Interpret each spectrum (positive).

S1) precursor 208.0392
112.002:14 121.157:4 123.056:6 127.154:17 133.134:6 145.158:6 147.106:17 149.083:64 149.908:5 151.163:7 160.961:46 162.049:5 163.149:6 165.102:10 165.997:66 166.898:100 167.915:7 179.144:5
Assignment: Likely inorganic or metal-containing ion. A better scan would help confirm this. (p = 0.78). RT 998 s.

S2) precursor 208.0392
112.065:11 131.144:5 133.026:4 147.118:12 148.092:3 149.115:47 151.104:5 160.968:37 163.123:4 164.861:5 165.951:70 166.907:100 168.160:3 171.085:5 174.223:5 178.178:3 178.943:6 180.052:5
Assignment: Likely inorganic or metal-containing ion. A better scan would help confirm this. (p = 0.78). RT 999 s.

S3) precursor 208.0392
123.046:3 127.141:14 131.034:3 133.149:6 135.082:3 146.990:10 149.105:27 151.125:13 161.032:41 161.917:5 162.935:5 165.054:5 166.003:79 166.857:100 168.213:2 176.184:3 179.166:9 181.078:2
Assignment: Likely inorganic or metal-containing ion. A better scan would help confirm this. (p = 0.78). RT 1001 s.

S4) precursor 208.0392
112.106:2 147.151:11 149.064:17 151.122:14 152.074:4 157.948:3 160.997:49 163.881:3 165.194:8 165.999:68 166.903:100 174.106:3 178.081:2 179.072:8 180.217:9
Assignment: Likely inorganic or metal-containing ion. A better scan would help confirm this. (p = 0.78). RT 1002 s.

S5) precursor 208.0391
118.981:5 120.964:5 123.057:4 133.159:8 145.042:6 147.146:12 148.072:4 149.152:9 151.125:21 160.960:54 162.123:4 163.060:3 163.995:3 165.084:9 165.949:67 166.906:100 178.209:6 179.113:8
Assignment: Likely inorganic or metal-containing ion. A better scan would help confirm this. (p = 0.77). RT 1003 s.

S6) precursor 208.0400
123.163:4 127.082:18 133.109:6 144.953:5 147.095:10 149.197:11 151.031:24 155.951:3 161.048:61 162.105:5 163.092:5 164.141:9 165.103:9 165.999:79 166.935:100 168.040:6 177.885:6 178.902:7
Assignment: Likely inorganic or metal-containing ion. A better scan would help confirm this. (p = 0.78). RT 1005 s.

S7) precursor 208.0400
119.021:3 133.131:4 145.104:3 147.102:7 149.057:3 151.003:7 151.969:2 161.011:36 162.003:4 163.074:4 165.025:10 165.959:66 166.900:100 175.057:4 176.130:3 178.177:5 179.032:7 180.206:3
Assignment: Likely inorganic or metal-containing ion. A better scan would help confirm this. (p = 0.78). RT 1011 s.

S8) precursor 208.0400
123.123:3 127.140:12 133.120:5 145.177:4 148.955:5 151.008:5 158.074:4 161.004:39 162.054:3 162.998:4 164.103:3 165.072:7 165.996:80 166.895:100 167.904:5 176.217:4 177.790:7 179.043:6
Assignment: Likely inorganic or metal-containing ion. A better scan would help confirm this. (p = 0.73). RT 1013 s.

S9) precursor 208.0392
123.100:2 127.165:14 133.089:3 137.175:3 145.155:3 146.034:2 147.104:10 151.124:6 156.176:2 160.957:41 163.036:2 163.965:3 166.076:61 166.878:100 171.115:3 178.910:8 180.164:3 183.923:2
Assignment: Likely inorganic or metal-containing ion. A better scan would help confirm this. (p = 0.78). RT 1013 s.

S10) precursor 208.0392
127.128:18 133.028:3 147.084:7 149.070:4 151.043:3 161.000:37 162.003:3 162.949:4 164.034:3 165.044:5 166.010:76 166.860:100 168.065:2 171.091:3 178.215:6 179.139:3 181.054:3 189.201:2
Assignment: Likely inorganic or metal-containing ion. A better scan would help confirm this. (p = 0.78). RT 1015 s.

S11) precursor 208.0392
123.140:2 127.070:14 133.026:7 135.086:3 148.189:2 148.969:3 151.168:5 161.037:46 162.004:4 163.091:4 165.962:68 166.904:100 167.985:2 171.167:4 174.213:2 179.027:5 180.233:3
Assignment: Likely inorganic or metal-containing ion. A better scan would help confirm this. (p = 0.78). RT 1016 s.

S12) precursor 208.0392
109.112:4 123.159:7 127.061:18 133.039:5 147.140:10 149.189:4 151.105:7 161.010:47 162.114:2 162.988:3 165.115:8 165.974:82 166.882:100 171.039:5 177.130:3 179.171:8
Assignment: Likely inorganic or metal-containing ion. A better scan would help confirm this. (p = 0.78). RT 1017 s.

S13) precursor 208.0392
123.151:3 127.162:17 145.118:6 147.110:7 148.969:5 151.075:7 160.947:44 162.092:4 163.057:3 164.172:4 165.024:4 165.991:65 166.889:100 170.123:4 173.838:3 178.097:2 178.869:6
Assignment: Likely inorganic or metal-containing ion. A better scan would help confirm this. (p = 0.78). RT 1018 s.

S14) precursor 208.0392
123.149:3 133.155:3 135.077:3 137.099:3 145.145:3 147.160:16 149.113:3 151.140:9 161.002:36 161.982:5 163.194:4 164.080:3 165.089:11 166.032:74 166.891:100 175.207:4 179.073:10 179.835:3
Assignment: Likely inorganic or metal-containing ion. A better scan would help confirm this. (p = 0.77). RT 1019 s.

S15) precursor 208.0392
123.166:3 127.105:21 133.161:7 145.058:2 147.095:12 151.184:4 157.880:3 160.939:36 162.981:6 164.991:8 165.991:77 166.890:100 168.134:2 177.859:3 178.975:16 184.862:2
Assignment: Likely inorganic or metal-containing ion. A better scan would help confirm this. (p = 0.78). RT 1021 s.

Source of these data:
Organism or sample type: Thalassiosira pseudonana
Instrument: Thermo Scientific LTQ FT Ultra
Extract: 90:10 water:acetonitrile
Method: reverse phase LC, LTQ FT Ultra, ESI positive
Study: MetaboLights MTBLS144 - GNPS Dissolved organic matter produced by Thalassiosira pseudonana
Tags: Thalassiosira pseudonana
